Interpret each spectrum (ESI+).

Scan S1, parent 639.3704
• 185.042:1 <C6H10NaO5+>
• 271.151:1 <C12H24NaO5+>
• 492.565:1
• 581.365:13
• 582.371:3
• 639.371:100 <precursor>
Assignment: [M+Na]+ of C32H56O11; best candidate, uncertain: CCCCCCCCc1ccccc1OCCOCCOCCOCCOCCOCCOCCOCCOCC(=O)O. (p = 0.56). Retention 15.0 min.
Chance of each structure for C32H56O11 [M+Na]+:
  CCCCCCCCc1ccccc1OCCOCCOCCOCCOCCOCCOCCOCCOCC(=O)O: 0.56
  not listed: 0.44

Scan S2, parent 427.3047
• 57.071:71 <C4H9+>
• 89.060:100
• 121.065:91 <C8H9O+>
• 130.086:15
• 133.086:74
• 147.080:14 <C10H11O+>
• 165.091:65 <C10H13O2+>
• 177.112:13
• 209.117:27 <C12H17O3+>
• 233.190:24 <C16H25O+>
• 234.040:23
• 277.216:16 <C18H29O2+>
• 315.180:90 <C16H27O6+>
• 427.303:11 <precursor>
Assignment: [M+H]+ of C24H42O6; best candidate, uncertain: CC(C)(C)CC(C)(C)c1ccc(OCCOCCOCCOCCOCCO)cc1. Likely class: Benzene and substituted derivatives. (p = 0.69). Retention 15.0 min.
Chance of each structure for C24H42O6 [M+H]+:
  CC(C)(C)CC(C)(C)c1ccc(OCCOCCOCCOCCOCCO)cc1: 0.69
  not listed: 0.31

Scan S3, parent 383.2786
• 57.071:57 <C4H9+ from *C(C)(C)C>
• 89.060:53
• 121.065:65 <C8H9O+>
• 130.087:4
• 133.086:28
• 165.091:35 <C10H13O2+>
• 177.112:7
• 209.117:7 <C12H17O3+>
• 271.154:100 <C14H23O5+ from *c1ccc(OCCOCCOCCOCCO)cc1>
• 272.158:4
• 277.216:7 <C18H29O2+ from *CCOCCOc1ccc(C(C)(C)CC(C)(C)C)cc1>
• 335.039:3
• 383.278:6 <precursor>
Assignment: Likely Triton X-45(n=4), CC(C)(C)CC(C)(C)c1ccc(OCCOCCOCCOCCO)cc1 (C22H38O5, [M+H]+). (p = 0.77). Retention 15.0 min.
Chance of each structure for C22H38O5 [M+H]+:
  Triton X-45(n=4), CC(C)(C)CC(C)(C)c1ccc(OCCOCCOCCOCCO)cc1: 0.77
  not listed: 0.23

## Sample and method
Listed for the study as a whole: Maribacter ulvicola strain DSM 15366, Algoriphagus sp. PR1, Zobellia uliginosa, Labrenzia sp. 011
This injection: extract: SPE with methanol steps (20, 50, 100%); medium: marine broth
Study: SPE extracts of four marine bacteria cultured in marine broth
MassIVE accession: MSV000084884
